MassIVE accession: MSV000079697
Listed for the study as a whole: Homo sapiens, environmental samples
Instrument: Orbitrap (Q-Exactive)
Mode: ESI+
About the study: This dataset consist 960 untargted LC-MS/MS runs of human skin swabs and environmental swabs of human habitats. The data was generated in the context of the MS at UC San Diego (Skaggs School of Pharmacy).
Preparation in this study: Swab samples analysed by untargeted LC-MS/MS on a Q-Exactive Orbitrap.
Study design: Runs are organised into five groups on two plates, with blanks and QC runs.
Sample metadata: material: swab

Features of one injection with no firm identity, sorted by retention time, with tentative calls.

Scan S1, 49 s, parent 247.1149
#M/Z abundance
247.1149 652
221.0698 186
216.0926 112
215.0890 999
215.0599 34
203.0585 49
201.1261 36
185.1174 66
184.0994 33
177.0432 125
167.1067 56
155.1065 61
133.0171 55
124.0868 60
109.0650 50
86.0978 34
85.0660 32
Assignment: Tentative composition C9H20NaO6+. A better scan would help confirm this.
Peaks:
  247.1149: C9H20NaO6+ precursor
  215.0890: C8H16NaO5+ (loss of CH4O)
  155.1065: C9H15O2+ (loss of H5NaO4)
  109.0650: C7H9O+ (loss of C2H11NaO5)

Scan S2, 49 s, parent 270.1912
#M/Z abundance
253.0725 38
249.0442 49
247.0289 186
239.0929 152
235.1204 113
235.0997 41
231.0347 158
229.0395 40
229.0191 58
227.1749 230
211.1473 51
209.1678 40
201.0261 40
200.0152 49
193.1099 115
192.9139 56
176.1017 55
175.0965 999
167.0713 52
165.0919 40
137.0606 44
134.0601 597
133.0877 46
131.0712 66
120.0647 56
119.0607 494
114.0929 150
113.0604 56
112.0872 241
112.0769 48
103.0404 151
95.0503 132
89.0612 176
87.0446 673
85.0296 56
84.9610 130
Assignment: Tentative composition C11H28NO6+. A better scan would help confirm this.

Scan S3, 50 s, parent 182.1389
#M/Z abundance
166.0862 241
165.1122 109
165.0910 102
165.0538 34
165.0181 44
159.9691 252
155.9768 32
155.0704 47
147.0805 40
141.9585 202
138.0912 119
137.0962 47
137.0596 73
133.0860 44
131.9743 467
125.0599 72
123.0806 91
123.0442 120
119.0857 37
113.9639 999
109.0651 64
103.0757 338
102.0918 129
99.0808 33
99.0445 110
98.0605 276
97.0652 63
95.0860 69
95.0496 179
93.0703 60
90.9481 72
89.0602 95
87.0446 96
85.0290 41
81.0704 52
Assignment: Ion formula C7H20NO4+; adduct and structure open. Much of the strong signal is not assigned to this ion.

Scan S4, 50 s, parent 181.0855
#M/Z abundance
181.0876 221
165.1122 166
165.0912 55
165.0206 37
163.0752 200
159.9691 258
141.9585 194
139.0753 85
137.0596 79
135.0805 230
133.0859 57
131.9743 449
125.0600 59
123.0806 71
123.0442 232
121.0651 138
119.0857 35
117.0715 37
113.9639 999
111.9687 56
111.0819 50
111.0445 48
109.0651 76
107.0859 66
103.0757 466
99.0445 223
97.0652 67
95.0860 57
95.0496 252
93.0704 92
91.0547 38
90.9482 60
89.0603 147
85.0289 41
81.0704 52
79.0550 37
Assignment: Tentative composition C10H13O3+.

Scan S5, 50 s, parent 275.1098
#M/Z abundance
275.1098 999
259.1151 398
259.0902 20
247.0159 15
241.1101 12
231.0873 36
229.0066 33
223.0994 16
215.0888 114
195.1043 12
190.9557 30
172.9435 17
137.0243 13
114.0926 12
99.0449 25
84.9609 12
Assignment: Tentative composition C10H20NaO7+.

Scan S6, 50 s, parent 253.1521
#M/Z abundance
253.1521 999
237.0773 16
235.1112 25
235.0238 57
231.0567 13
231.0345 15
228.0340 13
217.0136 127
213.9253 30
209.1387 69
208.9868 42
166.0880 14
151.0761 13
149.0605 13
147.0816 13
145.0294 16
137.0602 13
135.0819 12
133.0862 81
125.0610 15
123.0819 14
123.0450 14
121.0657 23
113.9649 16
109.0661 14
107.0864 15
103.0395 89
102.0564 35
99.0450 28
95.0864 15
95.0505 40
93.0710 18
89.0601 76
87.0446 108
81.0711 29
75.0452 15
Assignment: Ion formula C11H22N2NaO3+; adduct and structure open. This ion alone may not settle the call.

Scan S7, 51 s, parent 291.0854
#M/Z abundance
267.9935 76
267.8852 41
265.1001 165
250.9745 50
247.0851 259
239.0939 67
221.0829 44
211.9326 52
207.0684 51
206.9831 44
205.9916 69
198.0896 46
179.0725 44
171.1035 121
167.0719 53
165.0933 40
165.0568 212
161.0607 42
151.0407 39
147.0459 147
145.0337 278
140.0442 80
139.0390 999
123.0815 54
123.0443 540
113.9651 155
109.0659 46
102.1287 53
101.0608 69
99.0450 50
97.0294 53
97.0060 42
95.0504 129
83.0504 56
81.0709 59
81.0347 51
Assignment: Tentative composition C15H15O6+.
Peaks:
  161.0607: C10H9O2+ (loss of C5H6O4)
  139.0390: C7H7O3+ (loss of C8H8O3)
  123.0815: C8H11O+ (loss of C7H4O5)
  123.0443: C7H7O2+ (loss of C8H8O4)
  109.0659: C7H9O+ (loss of C8H6O5)
  101.0608: C5H9O2+ (loss of C10H6O4)
  99.0450: C5H7O2+ (loss of C10H8O4)
  97.0294: C5H5O2+ (loss of C10H10O4)
  81.0709: C6H9+

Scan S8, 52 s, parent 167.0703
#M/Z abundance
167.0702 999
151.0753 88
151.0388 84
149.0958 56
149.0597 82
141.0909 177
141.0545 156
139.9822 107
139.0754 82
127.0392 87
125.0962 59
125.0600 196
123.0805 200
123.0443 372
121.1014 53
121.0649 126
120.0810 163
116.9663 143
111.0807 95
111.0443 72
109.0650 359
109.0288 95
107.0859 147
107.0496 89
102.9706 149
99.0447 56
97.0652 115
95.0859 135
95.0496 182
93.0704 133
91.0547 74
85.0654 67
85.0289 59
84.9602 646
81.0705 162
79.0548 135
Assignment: Mass differences fit C2H2O to 125.0600, CO2 to 123.0805, C2H2O3 to 93.0704, C3H2O3 to 81.0705. Small ions: 127.0392 C6H7O3+, 125.0600 C7H9O2+, 123.0443 C7H7O2+, 111.0807 C7H11O+, 111.0443 C6H7O2+, 109.0650 C7H9O+, 109.0288 C6H5O2+, 107.0859 C8H11+, 107.0496 C7H7O+, 99.0447 C5H7O2+, 97.0652 C6H9O+, 95.0859 C7H11+, 95.0496 C6H7O+, 93.0704 C7H9+, 91.0547 C7H7+, 85.0654 C5H9O+, 85.0289 C4H5O2+, 81.0705 C6H9+, 79.0548 C6H7+.

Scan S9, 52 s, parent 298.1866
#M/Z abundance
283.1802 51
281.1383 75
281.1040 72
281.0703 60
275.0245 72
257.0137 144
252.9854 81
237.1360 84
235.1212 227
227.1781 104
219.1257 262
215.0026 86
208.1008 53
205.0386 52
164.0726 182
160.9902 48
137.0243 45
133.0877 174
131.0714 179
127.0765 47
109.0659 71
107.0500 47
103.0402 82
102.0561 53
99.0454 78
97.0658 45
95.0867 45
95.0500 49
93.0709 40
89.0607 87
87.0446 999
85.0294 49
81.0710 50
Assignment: Ion C12H28NO7+, likely [M+NH4]+ of C12H24O7; structure open. A better scan would help confirm this.
Peaks:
  137.0243: C7H5O3+ (loss of C5H23NO4)
  131.0714: C6H11O3+ (loss of C6H17NO4)
  127.0765: C7H11O2+ (loss of C5H17NO5)
  109.0659: C7H9O+ (loss of C5H19NO6)
  107.0500: C7H7O+ (loss of C5H21NO6)
  97.0658: C6H9O+
  95.0500: C6H7O+
  93.0709: C7H9+
  89.0607: C4H9O2+
  87.0446: C4H7O2+
  85.0294: C4H5O2+
Structure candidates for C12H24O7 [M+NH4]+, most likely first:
  CCOC(=O)COCCOCCOCCOCCO, p=0.43
  something else, p=0.57

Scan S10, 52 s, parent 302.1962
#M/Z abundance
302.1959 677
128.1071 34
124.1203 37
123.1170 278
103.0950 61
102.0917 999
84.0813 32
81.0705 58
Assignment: Tentatively CC1(C)CC(OC(=O)CCC(=O)O)CC(C)(C)N1CCO (C15H27NO5, [M+H]+).
Peaks:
  302.1959: C15H28NO5+ precursor
  123.1170: C9H15+ (loss of C6H13NO5)
  102.0917: C5H12NO+
  81.0705: C6H9+
Structure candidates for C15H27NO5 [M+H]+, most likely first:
  CC1(C)CC(OC(=O)CCC(=O)O)CC(C)(C)N1CCO, p=0.66
  CC1(C)CC(O)CC(C)(C)N1CCOC(=O)CCC(=O)O, p=0.05
  CCON1C(C)(C)CC(OC(=O)CCC(=O)O)CC1(C)C, p=0.04
  CC(O)N1C(C)(C)CC(OC(=O)CCC(=O)O)CC1(C)C, p=0.03
  something else, p=0.22

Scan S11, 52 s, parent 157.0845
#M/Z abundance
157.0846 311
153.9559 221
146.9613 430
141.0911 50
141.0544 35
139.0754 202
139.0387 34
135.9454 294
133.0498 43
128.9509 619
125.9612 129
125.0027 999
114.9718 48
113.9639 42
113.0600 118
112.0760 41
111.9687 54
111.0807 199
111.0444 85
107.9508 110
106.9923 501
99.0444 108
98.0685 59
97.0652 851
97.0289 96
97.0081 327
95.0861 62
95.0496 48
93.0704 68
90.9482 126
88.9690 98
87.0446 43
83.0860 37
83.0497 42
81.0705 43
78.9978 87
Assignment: Small ions: 113.0600 C6H9O2+, 111.0807 C7H11O+, 111.0444 C6H7O2+, 99.0444 C5H7O2+, 97.0652 C6H9O+, 97.0289 C5H5O2+, 95.0861 C7H11+, 93.0704 C7H9+.

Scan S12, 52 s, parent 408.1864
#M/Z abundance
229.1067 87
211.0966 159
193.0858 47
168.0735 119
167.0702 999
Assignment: [M+NH4]+ of C17H26O10; a weak lead is COc1cc(CC(O)CO)cc(OC)c1OC1OC(CO)C(O)C(O)C1O or something close to it.
Peaks:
  229.1067: C11H17O5+ (loss of C6H13NO5)
  211.0966: C11H15O4+ (loss of C6H15NO6)
  193.0858: C11H13O3+
  167.0702: C9H11O3+
Structure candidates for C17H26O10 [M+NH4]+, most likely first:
  COc1cc(CC(O)CO)cc(OC)c1OC1OC(CO)C(O)C(O)C1O, p=0.53
  Todatriol glucoside, COc1cc(CC(O)COC2OC(CO)C(O)C(O)C2O)cc(O)c1OC, p=0.10
  COc1cc(CC(O)COC2OC(CO)C(O)C(O)C2O)cc(OC)c1O, p=0.06
  something else, p=0.31

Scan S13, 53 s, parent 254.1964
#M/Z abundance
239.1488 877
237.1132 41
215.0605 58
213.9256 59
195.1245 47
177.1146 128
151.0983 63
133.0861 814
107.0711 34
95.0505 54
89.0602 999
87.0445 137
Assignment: Tentative composition C11H28NO5+.
Peaks:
  89.0602: C4H9O2+ (loss of C7H19NO3)
  87.0445: C4H7O2+ (loss of C7H21NO3)

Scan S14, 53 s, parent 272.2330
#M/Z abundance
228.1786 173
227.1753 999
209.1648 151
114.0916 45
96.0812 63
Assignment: Tentative formulas, best first: C14H30N3O2+ (73% of fragment height). The first would be C14H29N3O2 as [M+H]+. If C14H30N3O2+: peaks explained: 227.1753 C12H23N2O2+, 209.1648 C12H21N2O+, 114.0916 C6H12NO+, 96.0812 C6H10N+. Mass differences fit C2H7N to 227.1753.

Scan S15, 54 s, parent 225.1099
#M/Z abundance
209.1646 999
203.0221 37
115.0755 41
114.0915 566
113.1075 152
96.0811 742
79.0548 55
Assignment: Tentative composition C10H18NaO4+. A better scan would help confirm this. Much of the strong signal is not assigned to this ion.

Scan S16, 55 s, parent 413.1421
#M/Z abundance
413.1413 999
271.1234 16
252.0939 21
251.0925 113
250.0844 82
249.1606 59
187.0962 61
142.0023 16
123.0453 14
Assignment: Ion C17H26NaO10+, likely [M+Na]+ of C17H26O10; structure open.
